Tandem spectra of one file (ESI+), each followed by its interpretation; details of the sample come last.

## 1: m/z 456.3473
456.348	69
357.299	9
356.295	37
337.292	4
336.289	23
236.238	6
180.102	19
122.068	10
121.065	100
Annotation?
Ion C29H46NO3+, likely [M+H]+ of C29H45NO3; structure open. RT 6.6 min.
Peak assignments: 456.348 C29H46NO3+ precursor | 356.295 C24H38NO+ | 336.289 C21H38NO2+ | 236.238 C16H30N+ | 180.102 C10H14NO2+ | 121.065 C8H9O+

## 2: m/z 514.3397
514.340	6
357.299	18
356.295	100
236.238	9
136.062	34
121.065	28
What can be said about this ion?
By mass alone: 136.062 C5H6N5+, 121.065 C8H9O+. Often a marker: 136.062 (protonated adenine); isomers are possible. RT 6.6 min.

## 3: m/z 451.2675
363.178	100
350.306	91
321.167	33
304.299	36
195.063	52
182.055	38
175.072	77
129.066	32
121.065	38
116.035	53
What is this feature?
Ion formula probably C23H40NaO7+. A better scan would help confirm this. RT 6.7 min.

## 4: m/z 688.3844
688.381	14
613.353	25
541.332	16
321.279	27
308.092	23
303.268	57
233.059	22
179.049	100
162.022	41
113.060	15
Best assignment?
Mass differences fit C2H5NO2 to 613.353. By mass alone: 113.060 C6H9O2+. RT 6.7 min.

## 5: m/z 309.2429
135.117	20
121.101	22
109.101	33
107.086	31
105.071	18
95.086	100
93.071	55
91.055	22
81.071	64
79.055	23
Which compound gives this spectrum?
Ion formula C19H33O3+; adduct and structure open. A better scan would help confirm this. RT 6.8 min.
Peak assignments: 135.117 C10H15+ | 121.101 C9H13+ | 109.101 C8H13+ | 107.086 C8H11+ | 105.071 C8H9+ | 95.086 C7H11+ | 91.055 C7H7+ | 79.055 C6H7+

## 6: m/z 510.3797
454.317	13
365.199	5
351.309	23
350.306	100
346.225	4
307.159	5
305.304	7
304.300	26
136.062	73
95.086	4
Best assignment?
Mass differences fit C4H8 to 454.317. By mass alone: 136.062 C5H6N5+. Often a marker: 136.062 (protonated adenine); isomers are possible. RT 6.8 min.

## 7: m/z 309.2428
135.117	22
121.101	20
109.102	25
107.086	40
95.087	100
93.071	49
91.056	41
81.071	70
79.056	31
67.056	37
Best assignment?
Ion formula C19H33O3+; adduct and structure open. A better scan would help confirm this. RT 6.8 min.
Peak assignments: 135.117 C10H15+ | 121.101 C9H13+ | 109.102 C8H13+ | 107.086 C8H11+ | 95.087 C7H11+ | 93.071 C7H9+

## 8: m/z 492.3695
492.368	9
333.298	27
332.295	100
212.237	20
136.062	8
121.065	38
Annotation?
Ranked ion formulas (unconfirmed): C30H46N5O+, score 0.10. By mass alone: 136.062 C5H6N5+, 121.065 C8H9O+. RT 6.8 min.

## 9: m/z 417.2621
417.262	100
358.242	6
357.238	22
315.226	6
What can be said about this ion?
Ion formula C23H38NaO5+; adduct and structure open. A better scan would help confirm this. RT 6.9 min.

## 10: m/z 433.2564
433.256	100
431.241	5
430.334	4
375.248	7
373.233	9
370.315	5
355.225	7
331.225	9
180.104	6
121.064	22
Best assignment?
Ion formula C23H38NaO6+; adduct and structure open. A better scan would help confirm this. RT 6.9 min.

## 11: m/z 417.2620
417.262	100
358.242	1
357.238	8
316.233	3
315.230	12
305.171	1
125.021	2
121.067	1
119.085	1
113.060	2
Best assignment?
Ion formula C23H38NaO5+; adduct and structure open. A better scan would help confirm this. RT 6.9 min.
Peak assignments: 417.262 C23H38NaO5+ precursor | 315.230 C19H32NaO2+ | 125.021 C4H6NaO3+ | 113.060 C6H9O2+
Candidates for C23H38O5 [M+Na]+, with the chance of each: CC(=O)OC1CC2C3CCC4CC(O)C(O)CC4(C)C3CCC2(C)C1C(C)O, p=0.06 | COC(=O)CC(C)CCC1(C)C(C)CCC2(C)C(CO)=CC(OC(C)=O)CC21 (in silico), p=0.05 | other, p=0.89

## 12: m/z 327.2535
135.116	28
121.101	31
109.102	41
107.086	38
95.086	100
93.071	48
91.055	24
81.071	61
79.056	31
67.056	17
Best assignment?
Ion C19H35O4+, likely [M+H]+ of C19H34O4; structure open. Likely class: Fatty Acyls. RT 6.9 min.
Peak assignments: 135.116 C10H15+ | 121.101 C9H13+ | 109.102 C8H13+ | 107.086 C8H11+ | 95.086 C7H11+ | 93.071 C7H9+
Candidates for C19H34O4 [M+H]+, with the chance of each: Avocadyne Acetate, C#CCCCCCCCCCCCC(O)CC(O)COC(C)=O, p=0.30 | 1,2-dihydroxyheptadec-16-yn-4-yl acetate, C#CCCCCCCCCCCCC(CC(O)CO)OC(C)=O, p=0.05 | other, p=0.65

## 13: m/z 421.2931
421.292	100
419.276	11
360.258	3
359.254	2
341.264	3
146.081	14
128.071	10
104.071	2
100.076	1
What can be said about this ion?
By mass alone: 146.081 C6H12NO3+, 128.071 C6H10NO2+, 104.071 C4H10NO2+, 100.076 C5H10NO+. RT 7.0 min.

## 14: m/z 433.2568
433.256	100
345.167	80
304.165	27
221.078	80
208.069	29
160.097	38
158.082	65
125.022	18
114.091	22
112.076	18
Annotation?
Ion formula probably C23H38NaO6+. A better scan would help confirm this. RT 7.0 min.

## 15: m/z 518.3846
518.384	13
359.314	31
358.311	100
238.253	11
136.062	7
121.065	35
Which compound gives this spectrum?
By mass alone: 136.062 C5H6N5+, 121.065 C8H9O+. RT 7.0 min.

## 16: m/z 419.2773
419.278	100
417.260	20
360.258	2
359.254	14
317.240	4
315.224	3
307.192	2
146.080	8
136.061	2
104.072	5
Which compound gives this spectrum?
Ion formula C23H40NaO5+; adduct and structure open. A better scan would help confirm this. RT 7.1 min.

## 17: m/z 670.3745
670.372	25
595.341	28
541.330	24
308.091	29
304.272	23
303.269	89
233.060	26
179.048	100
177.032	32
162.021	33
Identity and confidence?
No confident match or formula. RT 7.1 min.

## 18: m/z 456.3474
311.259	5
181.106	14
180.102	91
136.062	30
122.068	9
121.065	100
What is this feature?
Ion formula probably C29H46NO3+. RT 7.1 min.
Peak assignments: 311.259 C19H35O3+ | 180.102 C10H14NO2+ | 121.065 C8H9O+

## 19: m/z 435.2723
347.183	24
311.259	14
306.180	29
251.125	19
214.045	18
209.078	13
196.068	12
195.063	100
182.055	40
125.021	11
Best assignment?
Ion formula probably C23H40NaO6+. A better scan would help confirm this. RT 7.2 min.
Peak assignments: 347.183 C18H28NaO5+ (C5H12O lost) | 311.259 C19H35O3+ | 251.125 C12H20NaO4+ | 195.063 C8H12NaO4+ | 125.021 C4H6NaO3+

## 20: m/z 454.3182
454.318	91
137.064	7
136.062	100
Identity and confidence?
Ion formula probably C25H44NO6+. A better scan would help confirm this. RT 7.2 min.

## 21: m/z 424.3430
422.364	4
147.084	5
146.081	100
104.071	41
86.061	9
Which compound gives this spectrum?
Ion formula probably C25H46NO4+. A better scan would help confirm this. RT 7.3 min.
Peak assignments: 146.081 C6H12NO3+ | 104.071 C4H10NO2+ | 86.061 C4H8NO+

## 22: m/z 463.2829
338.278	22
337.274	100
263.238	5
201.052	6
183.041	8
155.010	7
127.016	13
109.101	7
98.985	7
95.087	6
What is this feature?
Tentatively CCCCCC=CCC=CCCCCCCCC(=O)OCC(O)COP(=O)(O)OCC or a related isomer (C23H43O7P, [M+H]+). RT 7.4 min.
Peak assignments: 337.274 C21H37O3+ | 263.238 C18H31O+ | 183.041 C5H12O5P+ | 155.010 C3H8O5P+ | 127.016 C2H8O4P+ | 109.101 C8H13+ | 98.985 H4O4P+ | 95.087 C7H11+
Candidates for C23H43O7P [M+H]+, with the chance of each: CCCCCC=CCC=CCCCCCCCC(=O)OCC(O)COP(=O)(O)OCC, p=0.41 | CCCCCC=CCC=CCCCCCCCC(=O)OC(CO)COP(=O)(O)OCC (in silico), p=0.05 | other, p=0.54

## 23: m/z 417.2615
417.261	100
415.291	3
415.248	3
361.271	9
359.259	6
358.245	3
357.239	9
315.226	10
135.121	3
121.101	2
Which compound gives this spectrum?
Ion formula probably C23H38NaO5+. RT 7.4 min.

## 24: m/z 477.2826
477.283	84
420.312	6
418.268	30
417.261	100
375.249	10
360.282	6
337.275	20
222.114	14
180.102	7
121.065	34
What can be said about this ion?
Mass differences fit C2H4O2 to 417.261. By mass alone: 121.065 C8H9O+. RT 7.4 min.

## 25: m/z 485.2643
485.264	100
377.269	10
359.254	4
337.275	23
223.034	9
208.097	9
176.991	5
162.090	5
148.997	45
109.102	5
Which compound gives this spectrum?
Tentatively CCCCCC=CCC=CCCCCCCCC(=O)OCC(O)COP(=O)(O)OCC or a related isomer (C23H43O7P, [M+Na]+). Likely class: Glycerophospholipids. RT 7.5 min.
Peak assignments: 485.264 C23H43NaO7P+ precursor | 337.275 C21H37O3+ | 148.997 C2H7NaO4P+ | 109.102 C8H13+
Candidates for C23H43O7P [M+Na]+, with the chance of each: CCCCCC=CCC=CCCCCCCCC(=O)OCC(O)COP(=O)(O)OCC, p=0.35 | CCCCCC=CCC=CCCCCCCCC(=O)OCC(O)COP(=O)(OC)OC (in silico), p=0.07 | other, p=0.58

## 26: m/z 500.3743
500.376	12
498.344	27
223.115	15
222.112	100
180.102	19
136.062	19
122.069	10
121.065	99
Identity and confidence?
By mass alone: 136.062 C5H6N5+, 121.065 C8H9O+. Often a marker: 136.062 (protonated adenine); isomers are possible. RT 7.6 min.

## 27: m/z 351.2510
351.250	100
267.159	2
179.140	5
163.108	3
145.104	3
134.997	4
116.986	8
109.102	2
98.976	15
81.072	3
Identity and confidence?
Ion formula C19H36NaO4+; adduct and structure open. This ion alone may not settle the call. RT 7.7 min.

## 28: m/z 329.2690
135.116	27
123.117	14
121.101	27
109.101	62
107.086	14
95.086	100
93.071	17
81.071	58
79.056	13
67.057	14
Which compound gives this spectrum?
Tentatively Avocadene 1-acetate, C=CCCCCCCCCCCCC(O)CC(O)COC(C)=O or a related isomer (C19H36O4, [M+H]+). RT 7.7 min.
Peak assignments: 135.116 C10H15+ | 123.117 C9H15+ | 121.101 C9H13+ | 109.101 C8H13+ | 107.086 C8H11+ | 95.086 C7H11+ | 93.071 C7H9+
Candidates for C19H36O4 [M+H]+, with the chance of each: Avocadene 1-acetate, C=CCCCCCCCCCCCC(O)CC(O)COC(C)=O, p=0.67 | [(3R,5R)-1,3-dihydroxyheptadec-16-en-5-yl] acetate, C=CCCCCCCCCCCC(CC(O)CCO)OC(C)=O, p=0.07 | 3,5-dihydroxyheptadec-16-enyl acetate, C=CCCCCCCCCCCC(O)CC(O)CCOC(C)=O, p=0.05 | 1,5-dihydroxyheptadec-16-en-3-yl acetate, C=CCCCCCCCCCCC(O)CC(CCO)OC(C)=O, p=0.04 | other, p=0.17

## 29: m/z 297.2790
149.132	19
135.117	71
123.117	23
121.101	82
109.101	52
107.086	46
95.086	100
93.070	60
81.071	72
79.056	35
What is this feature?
Ion C19H37O2+, likely [M+H]+ of C19H36O2; structure open. RT 7.7 min.
Peak assignments: 149.132 C11H17+ | 135.117 C10H15+ | 123.117 C9H15+ | 121.101 C9H13+ | 109.101 C8H13+ | 107.086 C8H11+ | 95.086 C7H11+ | 93.070 C7H9+

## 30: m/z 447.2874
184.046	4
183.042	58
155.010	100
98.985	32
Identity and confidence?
Ion formula probably C23H44O6P+. This ion alone may not settle the call. RT 7.9 min.
Peak assignments: 183.042 C5H12O5P+ | 155.010 C3H8O5P+ | 98.985 H4O4P+

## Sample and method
Source given for the study: food metagenome
Instrument: maXis
Study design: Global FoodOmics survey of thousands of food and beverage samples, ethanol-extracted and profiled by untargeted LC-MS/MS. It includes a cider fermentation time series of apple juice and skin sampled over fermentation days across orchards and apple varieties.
Material: food
Method: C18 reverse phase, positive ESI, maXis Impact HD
Extract: ethanol-water
Study: GFOP - Food - Plate1-26;28
Keywords: Food, Global FoodOmics, GFOP, Beverage
